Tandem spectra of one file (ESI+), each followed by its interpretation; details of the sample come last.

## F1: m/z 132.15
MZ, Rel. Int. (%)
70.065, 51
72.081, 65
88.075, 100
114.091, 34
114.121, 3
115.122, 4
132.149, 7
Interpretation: Fragments with one fitting formula: 72.081 C4H10N+. No formula scored well. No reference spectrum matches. Retention 11 s.

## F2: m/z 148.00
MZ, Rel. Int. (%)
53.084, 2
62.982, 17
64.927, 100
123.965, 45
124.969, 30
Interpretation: Reads as inorganic or metal-containing ion. Estimated probability 0.80. Retention 48 s.

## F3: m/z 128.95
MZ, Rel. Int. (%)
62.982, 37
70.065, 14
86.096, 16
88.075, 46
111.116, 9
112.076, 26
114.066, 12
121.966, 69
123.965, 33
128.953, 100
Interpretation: No formula scored well. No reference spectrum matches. Retention 66 s.

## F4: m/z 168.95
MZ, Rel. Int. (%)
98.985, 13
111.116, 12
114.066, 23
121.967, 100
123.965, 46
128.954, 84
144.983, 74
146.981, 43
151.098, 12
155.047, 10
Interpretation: Reads as inorganic or metal-containing ion. Estimated probability 0.65. Retention 76 s.

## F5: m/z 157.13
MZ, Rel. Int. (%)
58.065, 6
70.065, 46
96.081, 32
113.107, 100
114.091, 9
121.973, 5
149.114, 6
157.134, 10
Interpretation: Fragments with one fitting formula: 113.107 C6H13N2+. No formula scored well. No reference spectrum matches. Retention 106 s.

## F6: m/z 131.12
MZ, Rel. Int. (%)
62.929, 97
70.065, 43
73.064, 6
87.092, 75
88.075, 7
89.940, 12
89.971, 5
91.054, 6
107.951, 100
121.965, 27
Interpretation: Fragments with one fitting formula: 87.092 C4H11N2+. No formula scored well. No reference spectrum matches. Retention 235 s.

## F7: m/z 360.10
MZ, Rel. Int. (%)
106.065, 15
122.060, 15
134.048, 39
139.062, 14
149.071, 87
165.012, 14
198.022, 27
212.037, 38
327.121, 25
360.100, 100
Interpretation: Fragments with one fitting formula: 122.060 C7H8NO+, 106.065 C7H8N+. No formula scored well. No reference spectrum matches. Retention 243 s.

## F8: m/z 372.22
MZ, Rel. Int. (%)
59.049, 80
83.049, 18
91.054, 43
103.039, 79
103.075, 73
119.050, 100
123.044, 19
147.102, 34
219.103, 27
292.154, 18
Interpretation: Fragments with one fitting formula: 147.102 C7H15O3+, 123.044 C7H7O2+, 103.075 C5H11O2+, 103.039 C4H7O3+, 91.054 C7H7+, 83.049 C5H7O+, 59.049 C3H7O+. No formula scored well. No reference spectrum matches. Retention 249 s.

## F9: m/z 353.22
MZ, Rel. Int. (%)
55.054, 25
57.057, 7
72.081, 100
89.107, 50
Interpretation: Fragments with one fitting formula: 89.107 C4H13N2+, 72.081 C4H10N+, 55.054 C4H7+. No formula scored well. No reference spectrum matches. Retention 266 s.

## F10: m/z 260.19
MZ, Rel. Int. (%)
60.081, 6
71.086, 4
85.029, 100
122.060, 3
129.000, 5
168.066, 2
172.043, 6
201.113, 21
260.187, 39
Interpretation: Fragments with one fitting formula: 60.081 C3H10N+. No formula scored well. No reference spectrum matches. Retention 267 s.

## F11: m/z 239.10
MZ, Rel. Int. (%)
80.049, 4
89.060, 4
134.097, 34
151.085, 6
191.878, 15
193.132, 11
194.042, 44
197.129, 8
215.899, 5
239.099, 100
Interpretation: Fragments with one fitting formula: 89.060 C4H9O2+, 80.049 C5H6N+. No formula scored well. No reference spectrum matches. Retention 269 s.

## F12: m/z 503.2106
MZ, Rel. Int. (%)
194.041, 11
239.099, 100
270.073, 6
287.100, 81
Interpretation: No formula scored well. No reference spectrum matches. Retention 272 s.

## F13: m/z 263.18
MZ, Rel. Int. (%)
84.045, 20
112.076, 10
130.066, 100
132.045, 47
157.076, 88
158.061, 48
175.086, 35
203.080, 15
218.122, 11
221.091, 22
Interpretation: Tentative composition C11H24N3O4+. The selected precursor is its M+1 isotope peak. Retention 278 s.

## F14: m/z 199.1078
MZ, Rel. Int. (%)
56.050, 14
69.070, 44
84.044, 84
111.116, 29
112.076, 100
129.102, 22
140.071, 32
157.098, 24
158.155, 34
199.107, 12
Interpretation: Fragments with one fitting formula: 140.071 C7H10NO2+, 112.076 C6H10NO+, 111.116 C8H15+, 84.044 C4H6NO+, 69.070 C5H9+, 56.050 C3H6N+. No formula scored well. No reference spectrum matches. Retention 279 s.

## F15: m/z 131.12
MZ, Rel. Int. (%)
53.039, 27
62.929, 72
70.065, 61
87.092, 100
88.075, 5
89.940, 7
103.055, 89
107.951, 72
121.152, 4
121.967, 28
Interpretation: Fragments with one fitting formula: 87.092 C4H11N2+. No formula scored well. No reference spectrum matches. Retention 300 s.

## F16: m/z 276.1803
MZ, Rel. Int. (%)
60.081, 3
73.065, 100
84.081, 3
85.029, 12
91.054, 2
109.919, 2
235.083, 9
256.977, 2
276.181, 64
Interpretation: Fragments with one fitting formula: 85.029 C4H5O2+, 73.065 C4H9O+. No formula scored well. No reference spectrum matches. Retention 311 s.

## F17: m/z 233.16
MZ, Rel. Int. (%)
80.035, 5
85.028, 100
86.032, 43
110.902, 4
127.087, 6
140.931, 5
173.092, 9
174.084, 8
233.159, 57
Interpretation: Fragments with one fitting formula: 173.092 C7H13N2O3+. No formula scored well. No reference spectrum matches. Retention 328 s.

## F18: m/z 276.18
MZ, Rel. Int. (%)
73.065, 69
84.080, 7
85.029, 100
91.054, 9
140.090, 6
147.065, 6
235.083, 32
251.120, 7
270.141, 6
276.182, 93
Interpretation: Fragments with one fitting formula: 147.065 C6H11O4+, 91.054 C7H7+, 85.029 C4H5O2+, 84.080 C5H10N+, 73.065 C4H9O+. No formula scored well. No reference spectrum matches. Retention 347 s.

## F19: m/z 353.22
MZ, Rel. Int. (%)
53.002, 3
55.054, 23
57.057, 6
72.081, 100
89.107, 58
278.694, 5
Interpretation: Fragments with one fitting formula: 89.107 C4H13N2+, 72.081 C4H10N+, 55.054 C4H7+. No formula scored well. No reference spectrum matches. Retention 369 s.

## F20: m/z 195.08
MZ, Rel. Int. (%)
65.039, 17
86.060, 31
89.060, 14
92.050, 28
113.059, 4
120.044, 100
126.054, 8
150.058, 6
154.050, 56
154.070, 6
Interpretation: Fragments with one fitting formula: 89.060 C4H9O2+, 86.060 C4H8NO+, 65.039 C5H5+. No formula scored well. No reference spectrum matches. Retention 382 s.

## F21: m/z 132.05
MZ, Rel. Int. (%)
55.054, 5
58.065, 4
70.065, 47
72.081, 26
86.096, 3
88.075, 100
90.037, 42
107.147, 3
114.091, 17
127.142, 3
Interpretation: No formula scored well. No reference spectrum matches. Retention 414 s.

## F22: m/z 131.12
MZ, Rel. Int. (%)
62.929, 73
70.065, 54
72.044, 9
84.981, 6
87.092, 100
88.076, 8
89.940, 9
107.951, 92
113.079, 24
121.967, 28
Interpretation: Fragments with one fitting formula: 88.076 C4H10NO+, 87.092 C4H11N2+. No formula scored well. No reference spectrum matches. Retention 417 s.

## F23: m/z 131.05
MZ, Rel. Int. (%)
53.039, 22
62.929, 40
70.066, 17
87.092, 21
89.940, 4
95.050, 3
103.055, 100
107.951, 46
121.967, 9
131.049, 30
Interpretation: Fragments with one fitting formula: 103.055 C8H7+, 70.066 C4H8N+, 53.039 C4H5+. No formula scored well. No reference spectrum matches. Retention 431 s.

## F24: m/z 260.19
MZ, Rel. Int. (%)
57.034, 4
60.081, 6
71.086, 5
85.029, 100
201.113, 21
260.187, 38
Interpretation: Fragments with one fitting formula: 60.081 C3H10N+. No formula scored well. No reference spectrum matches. Retention 440 s.

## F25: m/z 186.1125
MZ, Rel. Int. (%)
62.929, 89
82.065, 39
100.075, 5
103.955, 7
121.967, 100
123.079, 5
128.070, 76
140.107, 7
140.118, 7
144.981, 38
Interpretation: Fragments with one fitting formula: 140.118 C7H14N3+, 140.107 C8H14NO+, 82.065 C5H8N+. No formula scored well. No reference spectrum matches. Retention 447 s.

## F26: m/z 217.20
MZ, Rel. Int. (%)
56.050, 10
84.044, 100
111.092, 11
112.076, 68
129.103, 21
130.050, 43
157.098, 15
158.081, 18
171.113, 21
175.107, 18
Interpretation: No formula scored well. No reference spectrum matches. Retention 453 s.

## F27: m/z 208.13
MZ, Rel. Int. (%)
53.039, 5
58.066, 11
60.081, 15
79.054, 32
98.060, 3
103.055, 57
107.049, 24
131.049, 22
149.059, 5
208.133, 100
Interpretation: Fragments with one fitting formula: 98.060 C5H8NO+, 60.081 C3H10N+, 58.066 C3H8N+, 53.039 C4H5+. No formula scored well. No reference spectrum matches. Retention 458 s.

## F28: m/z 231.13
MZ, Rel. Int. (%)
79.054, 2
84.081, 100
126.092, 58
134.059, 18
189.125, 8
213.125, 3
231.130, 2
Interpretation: No formula scored well. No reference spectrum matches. Retention 468 s.

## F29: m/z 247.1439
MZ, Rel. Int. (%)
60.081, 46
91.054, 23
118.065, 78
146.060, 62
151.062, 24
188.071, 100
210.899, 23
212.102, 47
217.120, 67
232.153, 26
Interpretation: Fragments with one fitting formula: 118.065 C8H8N+, 91.054 C7H7+, 60.081 C3H10N+. No formula scored well. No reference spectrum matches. Retention 486 s.

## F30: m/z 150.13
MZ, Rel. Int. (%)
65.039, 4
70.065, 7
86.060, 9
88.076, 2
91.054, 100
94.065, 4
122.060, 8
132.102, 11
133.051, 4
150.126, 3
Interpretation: No formula scored well. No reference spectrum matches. Retention 488 s.

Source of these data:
Source: Homo sapiens
Acquired on: Q Exactive
Smoking: NonSmoker
Material: urine
Clinical group: resistant hypertension patients
Extract: chloroform/methanol/water (1:3:1)
Method: pHILIC, Q Exactive, positive mode MS/MS
Dataset: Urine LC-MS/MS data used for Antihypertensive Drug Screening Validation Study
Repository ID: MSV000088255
